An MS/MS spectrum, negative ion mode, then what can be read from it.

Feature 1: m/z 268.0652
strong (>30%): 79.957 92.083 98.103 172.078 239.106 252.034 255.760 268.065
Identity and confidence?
Tentative composition C12H14NO4S-. This scan alone may not settle the call. It comes off at 512 s. Energy setting: 40.

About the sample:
Sample origin: Canis lupus familiaris
MS platform: Thermo Q Exactive Orbitrap
Preparation in this study: Serum (100 µL) precipitated with 8:1:1 acetonitrile:methanol:acetone, dried, reconstituted in 0.1% formic acid; reversed-phase C18-PFP UHPLC, Q Exactive Orbitrap, positive and negative ESI separate injections.
Study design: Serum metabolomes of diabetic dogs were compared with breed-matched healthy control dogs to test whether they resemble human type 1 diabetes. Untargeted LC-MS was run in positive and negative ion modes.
Material: serum
This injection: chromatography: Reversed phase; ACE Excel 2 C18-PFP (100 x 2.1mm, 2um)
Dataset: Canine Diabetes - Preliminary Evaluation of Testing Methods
